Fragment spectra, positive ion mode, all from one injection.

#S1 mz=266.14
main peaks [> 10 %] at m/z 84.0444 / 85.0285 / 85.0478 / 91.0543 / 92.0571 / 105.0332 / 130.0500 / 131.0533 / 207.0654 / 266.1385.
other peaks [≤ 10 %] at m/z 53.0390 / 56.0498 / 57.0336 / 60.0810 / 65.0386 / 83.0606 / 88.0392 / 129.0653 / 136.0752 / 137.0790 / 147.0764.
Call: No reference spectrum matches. No confident formula. Small ions: 130.0500 C5H8NO3+, 91.0543 C7H7+, 85.0285 C4H5O2+, 84.0444 C4H6NO+, 56.0498 C3H6N+. Retention 7.3 min.

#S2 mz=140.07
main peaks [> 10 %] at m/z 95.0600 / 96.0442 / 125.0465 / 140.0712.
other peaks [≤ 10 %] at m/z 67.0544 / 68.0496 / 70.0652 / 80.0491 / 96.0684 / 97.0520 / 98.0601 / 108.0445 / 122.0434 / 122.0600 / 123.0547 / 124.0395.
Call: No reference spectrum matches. No confident formula. Small ions: 96.0442 C5H6NO+, 95.0600 C5H7N2+, 70.0652 C4H8N+. Retention 7.2 min.

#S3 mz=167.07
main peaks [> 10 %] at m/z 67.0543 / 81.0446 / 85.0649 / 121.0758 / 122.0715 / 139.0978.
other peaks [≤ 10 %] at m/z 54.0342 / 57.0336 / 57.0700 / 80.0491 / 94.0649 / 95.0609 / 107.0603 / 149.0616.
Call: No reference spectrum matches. No confident formula. Small ions: 122.0715 C6H8N3+, 121.0758 C7H9N2+, 95.0609 C5H7N2+, 85.0649 C5H9O+, 67.0543 C5H7+, 57.0700 C4H9+, 57.0336 C3H5O+. Retention 7.3 min.

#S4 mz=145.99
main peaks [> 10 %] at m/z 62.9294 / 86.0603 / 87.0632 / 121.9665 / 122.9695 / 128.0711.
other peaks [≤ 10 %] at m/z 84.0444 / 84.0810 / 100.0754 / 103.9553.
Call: Likely inorganic or metal-containing ion. Estimated probability 0.80. Retention 7.3 min.

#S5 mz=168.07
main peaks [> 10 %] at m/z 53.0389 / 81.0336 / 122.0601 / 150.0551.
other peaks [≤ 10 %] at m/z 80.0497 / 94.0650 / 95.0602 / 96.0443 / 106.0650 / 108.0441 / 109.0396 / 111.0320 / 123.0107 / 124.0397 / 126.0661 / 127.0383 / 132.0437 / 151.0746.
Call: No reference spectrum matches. No confident formula. Small ions: 106.0650 C7H8N+. Retention 7.3 min.

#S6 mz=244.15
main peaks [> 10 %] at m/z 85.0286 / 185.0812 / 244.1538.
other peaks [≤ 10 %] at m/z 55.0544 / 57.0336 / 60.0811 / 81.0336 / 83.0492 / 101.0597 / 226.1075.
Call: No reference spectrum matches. No confident formula. Small ions: 55.0544 C4H7+. Retention 7.3 min.

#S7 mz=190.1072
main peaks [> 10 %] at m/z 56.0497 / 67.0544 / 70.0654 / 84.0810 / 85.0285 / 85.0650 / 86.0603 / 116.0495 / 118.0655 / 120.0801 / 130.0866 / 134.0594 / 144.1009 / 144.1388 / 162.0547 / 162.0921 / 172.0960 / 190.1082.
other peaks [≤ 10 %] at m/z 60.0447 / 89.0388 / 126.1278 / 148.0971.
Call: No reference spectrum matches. No confident formula. Small ions: 148.0971 C6H14NO3+, 130.0866 C6H12NO2+, 86.0603 C4H8NO+, 85.0650 C5H9O+, 85.0285 C4H5O2+, 84.0810 C5H10N+, 70.0654 C4H8N+, 67.0544 C5H7+, 60.0447 C2H6NO+, 56.0497 C3H6N+. Retention 7.3 min.

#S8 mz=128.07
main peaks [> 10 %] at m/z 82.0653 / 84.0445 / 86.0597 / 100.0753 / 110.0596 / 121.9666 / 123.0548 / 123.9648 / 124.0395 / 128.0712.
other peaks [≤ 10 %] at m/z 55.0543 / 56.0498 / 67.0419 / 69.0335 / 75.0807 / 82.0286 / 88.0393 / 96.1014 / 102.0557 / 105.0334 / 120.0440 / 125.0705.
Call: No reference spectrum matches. No confident formula. Small ions: 110.0596 C6H8NO+, 100.0753 C5H10NO+, 86.0597 C4H8NO+, 84.0445 C4H6NO+, 82.0653 C5H8N+. Retention 7.3 min.

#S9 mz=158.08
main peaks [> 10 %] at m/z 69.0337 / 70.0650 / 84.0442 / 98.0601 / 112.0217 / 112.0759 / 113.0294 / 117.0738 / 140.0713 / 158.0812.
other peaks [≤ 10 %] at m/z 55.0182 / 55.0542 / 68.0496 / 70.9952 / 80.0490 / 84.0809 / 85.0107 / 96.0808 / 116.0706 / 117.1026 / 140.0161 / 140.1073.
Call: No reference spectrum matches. No confident formula. Small ions: 116.0706 C5H10NO2+, 112.0759 C6H10NO+, 98.0601 C5H8NO+, 84.0442 C4H6NO+, 70.0650 C4H8N+, 69.0337 C4H5O+, 68.0496 C4H6N+. Retention 7.3 min.

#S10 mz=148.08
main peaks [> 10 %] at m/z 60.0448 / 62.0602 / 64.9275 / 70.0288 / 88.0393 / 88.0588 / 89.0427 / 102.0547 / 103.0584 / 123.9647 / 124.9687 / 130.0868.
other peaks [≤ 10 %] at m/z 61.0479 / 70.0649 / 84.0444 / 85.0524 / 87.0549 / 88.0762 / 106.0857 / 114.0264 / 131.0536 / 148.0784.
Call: Ion formula probably C5H11N2O3+. What was isolated is the M+1 isotope of that ion. Retention 7.3 min.

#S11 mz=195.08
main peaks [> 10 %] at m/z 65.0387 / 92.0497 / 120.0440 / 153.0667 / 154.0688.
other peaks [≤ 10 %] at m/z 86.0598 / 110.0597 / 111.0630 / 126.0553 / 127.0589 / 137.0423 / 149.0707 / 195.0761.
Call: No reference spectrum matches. No confident formula. Small ions: 65.0387 C5H5+. Retention 7.2 min.

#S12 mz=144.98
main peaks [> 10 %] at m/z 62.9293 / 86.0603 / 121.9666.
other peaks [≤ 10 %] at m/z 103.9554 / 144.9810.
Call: Likely inorganic or metal-containing ion. Estimated probability 0.80. Retention 7.3 min.

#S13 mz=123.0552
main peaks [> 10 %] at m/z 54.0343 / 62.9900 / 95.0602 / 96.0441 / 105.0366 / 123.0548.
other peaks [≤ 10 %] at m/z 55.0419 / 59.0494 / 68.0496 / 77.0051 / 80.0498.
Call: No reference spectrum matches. No confident formula. Small ions: 96.0441 C5H6NO+, 95.0602 C5H7N2+, 80.0498 C5H6N+, 68.0496 C4H6N+, 54.0343 C3H4N+. Retention 7.3 min.

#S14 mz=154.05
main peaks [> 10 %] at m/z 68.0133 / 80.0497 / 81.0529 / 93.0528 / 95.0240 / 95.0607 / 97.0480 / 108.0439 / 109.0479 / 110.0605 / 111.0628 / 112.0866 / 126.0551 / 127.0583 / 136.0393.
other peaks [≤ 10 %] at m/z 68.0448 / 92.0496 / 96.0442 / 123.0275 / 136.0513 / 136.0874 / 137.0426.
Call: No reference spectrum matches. No confident formula. Small ions: 126.0551 C6H8NO2+, 110.0605 C6H8NO+, 108.0439 C6H6NO+, 96.0442 C5H6NO+, 95.0240 C4H3N2O+, 92.0496 C6H6N+, 80.0497 C5H6N+, 68.0133 C3H2NO+. Retention 7.3 min.

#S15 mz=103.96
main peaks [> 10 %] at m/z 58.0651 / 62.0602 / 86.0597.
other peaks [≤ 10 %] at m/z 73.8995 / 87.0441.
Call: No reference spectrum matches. No confident formula. Retention 7.3 min.

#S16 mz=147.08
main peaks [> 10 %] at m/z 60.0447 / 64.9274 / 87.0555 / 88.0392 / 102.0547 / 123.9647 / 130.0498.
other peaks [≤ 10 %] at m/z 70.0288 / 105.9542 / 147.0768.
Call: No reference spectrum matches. No confident formula. Retention 7.3 min.

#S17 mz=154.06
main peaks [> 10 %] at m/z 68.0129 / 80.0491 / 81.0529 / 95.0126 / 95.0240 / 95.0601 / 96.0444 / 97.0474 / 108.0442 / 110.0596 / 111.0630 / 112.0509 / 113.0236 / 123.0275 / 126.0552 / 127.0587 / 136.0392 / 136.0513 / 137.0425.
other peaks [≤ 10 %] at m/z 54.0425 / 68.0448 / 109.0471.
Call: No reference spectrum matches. No confident formula. Small ions: 126.0552 C6H8NO2+, 112.0509 C4H6N3O+, 110.0596 C6H8NO+, 108.0442 C6H6NO+, 96.0444 C5H6NO+, 95.0601 C5H7N2+, 95.0240 C4H3N2O+, 95.0126 C5H3O2+, 80.0491 C5H6N+, 68.0129 C3H2NO+. Retention 7.3 min.

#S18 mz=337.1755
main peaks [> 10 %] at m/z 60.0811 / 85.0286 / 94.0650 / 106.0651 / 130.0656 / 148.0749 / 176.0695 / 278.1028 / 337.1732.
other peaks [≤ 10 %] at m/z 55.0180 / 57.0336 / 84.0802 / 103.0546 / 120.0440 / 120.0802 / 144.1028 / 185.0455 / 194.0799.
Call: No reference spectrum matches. No confident formula. Small ions: 106.0651 C7H8N+, 103.0546 C8H7+, 94.0650 C6H8N+, 85.0286 C4H5O2+, 60.0811 C3H10N+, 57.0336 C3H5O+, 55.0180 C3H3O+. Retention 7.3 min.

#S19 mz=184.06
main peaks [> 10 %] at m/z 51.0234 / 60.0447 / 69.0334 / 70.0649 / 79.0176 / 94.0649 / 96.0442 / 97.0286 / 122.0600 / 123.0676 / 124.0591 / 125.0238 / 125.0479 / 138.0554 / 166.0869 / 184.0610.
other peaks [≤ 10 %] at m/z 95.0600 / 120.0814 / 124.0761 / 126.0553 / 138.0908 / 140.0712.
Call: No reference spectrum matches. No confident formula. Small ions: 138.0554 C7H8NO2+, 126.0553 C6H8NO2+, 124.0761 C7H10NO+, 122.0600 C7H8NO+, 97.0286 C5H5O2+, 96.0442 C5H6NO+, 94.0649 C6H8N+, 79.0176 C5H3O+, 70.0649 C4H8N+, 69.0334 C4H5O+, 60.0447 C2H6NO+. Retention 7.3 min.

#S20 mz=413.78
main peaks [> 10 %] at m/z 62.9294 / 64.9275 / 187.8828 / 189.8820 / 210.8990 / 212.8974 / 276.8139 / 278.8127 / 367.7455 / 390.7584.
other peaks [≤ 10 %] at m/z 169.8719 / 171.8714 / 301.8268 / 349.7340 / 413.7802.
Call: Likely inorganic or metal-containing ion. Estimated probability 0.80. Retention 7.3 min.

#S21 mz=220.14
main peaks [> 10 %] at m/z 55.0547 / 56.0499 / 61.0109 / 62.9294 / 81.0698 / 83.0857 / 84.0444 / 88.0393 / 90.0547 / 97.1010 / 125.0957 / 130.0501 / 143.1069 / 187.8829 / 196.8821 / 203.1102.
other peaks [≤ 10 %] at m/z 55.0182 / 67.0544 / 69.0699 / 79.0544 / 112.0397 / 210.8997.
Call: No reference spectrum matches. No confident formula. Small ions: 143.1069 C8H15O2+, 125.0957 C8H13O+, 97.1010 C7H13+, 81.0698 C6H9+. Retention 7.3 min.

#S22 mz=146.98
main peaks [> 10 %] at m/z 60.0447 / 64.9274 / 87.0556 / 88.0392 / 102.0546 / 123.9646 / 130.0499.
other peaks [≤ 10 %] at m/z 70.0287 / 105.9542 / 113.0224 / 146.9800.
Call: Likely inorganic or metal-containing ion. This scan alone may not settle the call. Estimated probability 0.76. Retention 7.3 min.

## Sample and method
Source: Homo sapiens
Acquired on: Q Exactive
Clinical group: resistant hypertension patients
Method: pHILIC, Q Exactive, positive mode MS/MS
Material: urine
Extract: chloroform/methanol/water (1:3:1)
Smoking: ExSmoker
Dataset: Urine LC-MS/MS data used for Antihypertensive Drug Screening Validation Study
